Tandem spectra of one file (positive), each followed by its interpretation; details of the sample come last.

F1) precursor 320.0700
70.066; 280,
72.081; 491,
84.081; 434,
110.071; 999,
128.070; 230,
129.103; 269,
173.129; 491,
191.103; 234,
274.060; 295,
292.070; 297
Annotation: Small ions: 128.070 C6H10NO2+, 110.071 C5H8N3+, 84.081 C5H10N+, 72.081 C4H10N+, 70.066 C4H8N+. Eluted at 0.4 min.

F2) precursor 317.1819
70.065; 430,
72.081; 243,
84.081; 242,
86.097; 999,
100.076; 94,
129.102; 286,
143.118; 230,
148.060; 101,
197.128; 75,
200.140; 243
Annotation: Ion C13H25N4O5+, likely [M+H]+ of C13H24N4O5; structure open. Eluted at 0.5 min.
Peaks: m/z 200.140 C9H18N3O2+ | m/z 197.128 C10H17N2O2+ | m/z 148.060 C5H10NO4+ | m/z 143.118 C7H15N2O+ | m/z 129.102 C6H13N2O+ | m/z 100.076 C5H10NO+ | m/z 86.097 C5H12N+ | m/z 84.081 C5H10N+ | m/z 72.081 C4H10N+ | m/z 70.065 C4H8N+

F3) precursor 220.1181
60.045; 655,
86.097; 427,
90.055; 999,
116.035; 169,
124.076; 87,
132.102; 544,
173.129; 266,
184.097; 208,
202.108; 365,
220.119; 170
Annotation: Likely pantothenic acid, CC(C)(CO)C(O)C(=O)NCCC(=O)O (C9H17NO5, [M+H]+). Eluted at 0.6 min.
Peaks: m/z 220.119 C9H18NO5+ precursor | m/z 202.108 C9H16NO4+ loss of H2O | m/z 184.097 C9H14NO3+ loss of 2 H2O | m/z 132.102 C6H14NO2+ loss of C3H4O3 | m/z 124.076 C7H10NO+ loss of C2H8O4 | m/z 116.035 C4H6NO3+ | m/z 90.055 C3H8NO2+ | m/z 86.097 C5H12N+ | m/z 60.045 C2H6NO+
Candidates for C9H17NO5 [M+H]+, with the chance of each: pantothenic acid, CC(C)(CO)C(O)C(=O)NCCC(=O)O, p=0.82 | none of these, p=0.18

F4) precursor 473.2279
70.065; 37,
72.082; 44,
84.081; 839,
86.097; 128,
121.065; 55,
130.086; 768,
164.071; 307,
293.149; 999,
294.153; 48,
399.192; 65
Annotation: Tentative formulas, best first: C25H33N2O7+ (score 0.76, explains 86%). Under C25H33N2O7+: assigned ions: 399.192 C22H27N2O5+, 293.149 C15H21N2O4+, 164.071 C9H10NO2+, 130.086 C6H12NO2+, 121.065 C8H9O+, 86.097 C5H12N+, 84.081 C5H10N+, 72.082 C4H10N+. Eluted at 2.7 min.

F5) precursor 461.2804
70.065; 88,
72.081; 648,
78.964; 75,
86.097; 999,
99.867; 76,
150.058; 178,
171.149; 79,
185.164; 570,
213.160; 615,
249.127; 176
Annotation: Small ions: 86.097 C5H12N+, 72.081 C4H10N+, 70.065 C4H8N+. Tentative formulas, best first: C29H37N2O3+ (score 0.20, explains 68%). Eluted at 2.9 min.

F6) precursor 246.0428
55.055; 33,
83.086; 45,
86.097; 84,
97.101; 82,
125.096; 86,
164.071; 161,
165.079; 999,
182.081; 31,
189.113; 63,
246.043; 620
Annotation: Tentative formulas, best first: C9H12NO5S+ (score 0.78, explains 71%). The first would be C9H11NO5S as [M+H]+. Under C9H12NO5S+: peaks explained: 164.071 C9H10NO2+, 83.086 C6H11+. Eluted at 3.1 min.

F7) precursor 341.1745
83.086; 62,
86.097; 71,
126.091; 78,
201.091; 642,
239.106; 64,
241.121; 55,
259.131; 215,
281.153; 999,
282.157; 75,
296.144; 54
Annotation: Best ion formula, uncertain: C21H25O4+. Eluted at 3.2 min.
Peaks: m/z 281.153 C19H21O2+ loss of C2H4O2 | m/z 201.091 C13H13O2+ | m/z 83.086 C6H11+
Candidates for C21H24O4 [M+H]+, with the chance of each: COc1ccc2c(c1)OC(C)C1=C2CCC2(C)C1=CCC2OC(C)=O, p=0.17 | COc1ccc2c(c1)OCC1=C2CCC2(C)C1=CCCC2OC(C)=O, p=0.06 | COc1ccc2c3c1OC1C(OC(C)=O)C=CC4C(C2)C(C)CCC341, p=0.05 | none of these, p=0.72

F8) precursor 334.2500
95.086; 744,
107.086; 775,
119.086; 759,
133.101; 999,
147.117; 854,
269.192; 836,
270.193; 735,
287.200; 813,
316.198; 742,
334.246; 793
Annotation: Small ions: 147.117 C11H15+, 133.101 C10H13+, 119.086 C9H11+, 107.086 C8H11+, 95.086 C7H11+. Eluted at 4.0 min.

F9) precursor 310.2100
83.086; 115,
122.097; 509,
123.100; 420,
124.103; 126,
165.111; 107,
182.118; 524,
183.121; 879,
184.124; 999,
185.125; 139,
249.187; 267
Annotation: Small ions: 83.086 C6H11+. Eluted at 4.1 min.

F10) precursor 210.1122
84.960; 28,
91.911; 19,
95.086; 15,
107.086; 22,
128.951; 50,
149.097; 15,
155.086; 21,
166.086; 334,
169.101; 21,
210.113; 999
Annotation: Best ion formula, uncertain: C11H16NO3+. Eluted at 4.6 min.
Peaks: m/z 210.113 C11H16NO3+ precursor | m/z 166.086 C9H12NO2+ loss of C2H4O | m/z 149.097 C10H13O+ loss of CH3NO2 | m/z 107.086 C8H11+ | m/z 95.086 C7H11+

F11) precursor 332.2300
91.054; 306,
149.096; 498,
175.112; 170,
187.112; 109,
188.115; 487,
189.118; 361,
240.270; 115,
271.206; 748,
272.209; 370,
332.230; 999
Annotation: Best ion formula, uncertain: C21H31O3+. What was isolated is the M+1 isotope of that ion. Eluted at 7.1 min.

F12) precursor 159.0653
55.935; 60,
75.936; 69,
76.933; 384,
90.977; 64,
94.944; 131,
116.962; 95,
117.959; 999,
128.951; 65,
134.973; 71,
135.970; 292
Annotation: Reads as inorganic or metal-containing ion. Eluted at 12.0 min.

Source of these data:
Source: Rattus norvegicus
Acquired on: Q Exactive
Preparation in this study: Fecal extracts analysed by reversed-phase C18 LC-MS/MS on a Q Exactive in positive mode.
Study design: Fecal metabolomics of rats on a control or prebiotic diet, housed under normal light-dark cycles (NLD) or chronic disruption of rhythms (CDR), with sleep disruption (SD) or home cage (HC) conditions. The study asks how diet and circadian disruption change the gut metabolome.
Material: feces
Setting: chronic disruption of rhythms
Treatment: control diet
Project: ONR Primary - Rat - fecal
